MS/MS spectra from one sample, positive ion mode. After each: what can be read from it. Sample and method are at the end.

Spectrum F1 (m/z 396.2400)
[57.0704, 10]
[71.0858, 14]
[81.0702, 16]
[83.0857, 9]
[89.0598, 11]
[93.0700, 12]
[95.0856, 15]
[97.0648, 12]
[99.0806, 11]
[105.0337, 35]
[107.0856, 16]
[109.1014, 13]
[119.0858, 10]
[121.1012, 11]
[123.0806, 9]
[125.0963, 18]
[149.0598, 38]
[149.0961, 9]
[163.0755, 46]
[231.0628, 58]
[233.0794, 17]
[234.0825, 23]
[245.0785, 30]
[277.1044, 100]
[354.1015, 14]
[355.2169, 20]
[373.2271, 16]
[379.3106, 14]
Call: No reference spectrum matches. Formula: undetermined. By mass alone: 121.1012 C9H13+, 119.0858 C9H11+, 109.1014 C8H13+, 107.0856 C8H11+, 95.0856 C7H11+, 93.0700 C7H9+, 89.0598 C4H9O2+, 83.0857 C6H11+, 81.0702 C6H9+, 71.0858 C5H11+, 57.0704 C4H9+. Observed at 238 s.

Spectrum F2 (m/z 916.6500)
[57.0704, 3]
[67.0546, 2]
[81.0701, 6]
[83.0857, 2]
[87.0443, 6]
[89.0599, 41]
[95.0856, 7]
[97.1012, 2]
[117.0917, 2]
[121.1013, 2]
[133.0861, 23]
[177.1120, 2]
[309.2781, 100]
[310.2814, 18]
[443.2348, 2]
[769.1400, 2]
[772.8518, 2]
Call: Likely CCCCCCCCC=CCCCCCCCC(=O)OCCOCCOCCOCCOCCOCCOCCOCCOCCOCCOCCOCCOCCOCCO or a close isomer (C46H90O16, [M+NH4]+). Confidence 0.74. Observed at 314 s.
Possible structures for C46H90O16 [M+NH4]+ (probability): CCCCCCCCC=CCCCCCCCC(=O)OCCOCCOCCOCCOCCOCCOCCOCCOCCOCCOCCOCCOCCOCCO (74%) | not listed (26%)
Fragment ions: m/z 81.0701 C6H9+ | m/z 87.0443 C4H7O2+ | m/z 89.0599 C4H9O2+ | m/z 95.0856 C7H11+ | m/z 133.0861 C6H13O3+ | m/z 309.2781 C20H37O2+

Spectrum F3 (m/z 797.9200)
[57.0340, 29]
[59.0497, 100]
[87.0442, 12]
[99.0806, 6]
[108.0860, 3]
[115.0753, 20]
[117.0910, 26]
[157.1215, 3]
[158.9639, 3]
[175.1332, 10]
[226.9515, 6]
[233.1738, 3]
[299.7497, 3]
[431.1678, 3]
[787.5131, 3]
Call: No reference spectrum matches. Formula: undetermined. By mass alone: 87.0442 C4H7O2+, 59.0497 C3H7O+, 57.0340 C3H5O+. Observed at 425 s.

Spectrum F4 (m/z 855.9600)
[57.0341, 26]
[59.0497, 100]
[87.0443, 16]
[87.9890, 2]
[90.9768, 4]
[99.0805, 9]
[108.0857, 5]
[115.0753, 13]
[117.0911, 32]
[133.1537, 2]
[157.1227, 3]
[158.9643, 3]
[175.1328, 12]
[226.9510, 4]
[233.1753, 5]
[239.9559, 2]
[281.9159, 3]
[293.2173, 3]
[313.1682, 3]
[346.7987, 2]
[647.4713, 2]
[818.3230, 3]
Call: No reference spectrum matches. Formula: undetermined. By mass alone: 87.0443 C4H7O2+, 59.0497 C3H7O+, 57.0341 C3H5O+. Observed at 426 s.

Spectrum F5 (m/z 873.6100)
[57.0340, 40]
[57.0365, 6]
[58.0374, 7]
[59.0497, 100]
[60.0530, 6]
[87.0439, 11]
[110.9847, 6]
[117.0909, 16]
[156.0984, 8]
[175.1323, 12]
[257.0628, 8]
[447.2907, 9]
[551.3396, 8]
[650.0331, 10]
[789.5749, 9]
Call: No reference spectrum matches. Formula: undetermined. By mass alone: 87.0439 C4H7O2+, 59.0497 C3H7O+, 57.0340 C3H5O+. Observed at 393 s.

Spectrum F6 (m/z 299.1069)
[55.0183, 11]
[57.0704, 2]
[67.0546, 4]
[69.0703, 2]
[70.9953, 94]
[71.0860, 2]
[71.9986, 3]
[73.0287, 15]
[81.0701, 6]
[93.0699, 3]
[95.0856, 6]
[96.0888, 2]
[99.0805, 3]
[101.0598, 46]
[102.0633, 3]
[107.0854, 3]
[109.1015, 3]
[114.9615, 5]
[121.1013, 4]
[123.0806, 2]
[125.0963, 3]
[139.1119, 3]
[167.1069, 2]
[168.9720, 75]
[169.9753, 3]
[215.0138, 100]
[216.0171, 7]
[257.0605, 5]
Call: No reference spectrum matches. Formula: undetermined. By mass alone: 95.0856 C7H11+, 81.0701 C6H9+, 73.0287 C3H5O2+, 55.0183 C3H3O+. Observed at 203 s.

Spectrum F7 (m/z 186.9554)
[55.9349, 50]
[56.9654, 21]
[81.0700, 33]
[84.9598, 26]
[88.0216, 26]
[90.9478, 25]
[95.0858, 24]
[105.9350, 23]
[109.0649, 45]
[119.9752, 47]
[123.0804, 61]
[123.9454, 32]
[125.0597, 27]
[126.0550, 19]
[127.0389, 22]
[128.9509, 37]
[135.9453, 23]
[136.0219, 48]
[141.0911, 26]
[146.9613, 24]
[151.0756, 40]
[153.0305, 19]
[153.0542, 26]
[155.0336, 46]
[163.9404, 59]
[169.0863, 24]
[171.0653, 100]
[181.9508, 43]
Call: Reads as inorganic or metal-containing ion. Confidence 0.80. Observed at 65 s.

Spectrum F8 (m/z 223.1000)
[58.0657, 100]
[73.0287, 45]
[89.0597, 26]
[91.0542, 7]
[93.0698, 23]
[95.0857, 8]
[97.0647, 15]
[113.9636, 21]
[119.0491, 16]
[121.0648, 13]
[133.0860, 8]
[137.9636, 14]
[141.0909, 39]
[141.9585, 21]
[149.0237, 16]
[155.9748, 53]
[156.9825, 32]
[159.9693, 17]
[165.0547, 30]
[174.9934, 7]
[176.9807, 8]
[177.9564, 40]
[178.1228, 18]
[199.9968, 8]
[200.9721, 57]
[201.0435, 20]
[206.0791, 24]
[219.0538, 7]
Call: Reads as iron adduct ion (FeC8H23O3+). Confidence 0.90. Observed at 44 s.

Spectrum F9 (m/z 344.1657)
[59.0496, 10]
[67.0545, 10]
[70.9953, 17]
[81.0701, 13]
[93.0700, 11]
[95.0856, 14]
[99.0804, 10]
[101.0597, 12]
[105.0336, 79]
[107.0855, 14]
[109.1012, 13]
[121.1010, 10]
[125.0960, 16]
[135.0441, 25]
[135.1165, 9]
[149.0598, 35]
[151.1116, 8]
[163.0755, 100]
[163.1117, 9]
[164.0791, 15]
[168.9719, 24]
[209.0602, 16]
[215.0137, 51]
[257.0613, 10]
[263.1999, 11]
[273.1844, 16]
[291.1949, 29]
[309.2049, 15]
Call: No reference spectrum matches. Candidate ion formulas, none certain: C23H22NO2+ 0.12. By mass alone: 135.1165 C10H15+, 121.1010 C9H13+, 109.1012 C8H13+, 107.0855 C8H11+, 95.0856 C7H11+, 93.0700 C7H9+, 81.0701 C6H9+, 67.0545 C5H7+, 59.0496 C3H7O+. Observed at 204 s.

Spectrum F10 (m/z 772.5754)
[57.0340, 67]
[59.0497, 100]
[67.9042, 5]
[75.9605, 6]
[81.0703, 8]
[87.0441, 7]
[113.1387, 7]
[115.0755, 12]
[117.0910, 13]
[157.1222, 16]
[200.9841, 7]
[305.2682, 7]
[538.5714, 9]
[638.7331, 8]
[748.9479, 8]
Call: C39H82NO13+; most likely C39H78O13 as [M+NH4]+. No structure assigned. This scan alone may not settle the call. Confidence 0.77. Observed at 389 s.
Possible structures for C39H78O13 [M+NH4]+ (probability): C=CCOCC(C)OCC(C)OCC(C)OCC(C)OCC(C)OCC(C)OCC(C)OCC(C)OCC(C)OCC(C)OCC(C)OCC(C)O (in silico) (9%) | C=CCOC(C)COC(C)COC(C)COC(C)COC(C)COC(C)COC(C)COC(C)COC(C)COC(C)COC(C)COC(C)CO (in silico) (4%) | not listed (87%)
Fragment ions: m/z 57.0340 C3H5O+ | m/z 59.0497 C3H7O+ | m/z 81.0703 C6H9+ | m/z 87.0441 C4H7O2+ | m/z 115.0755 C6H11O2+ | m/z 117.0910 C6H13O2+ | m/z 157.1222 C9H17O2+ | m/z 305.2682 C17H37O4+

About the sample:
Source: Homo sapiens
Acquired on: Q Exactive
This injection: extract: ethanol-water (9:1); time: day 5; material: arm skin swab; method: C18 reverse phase, positive ESI, Q Exactive
Accession: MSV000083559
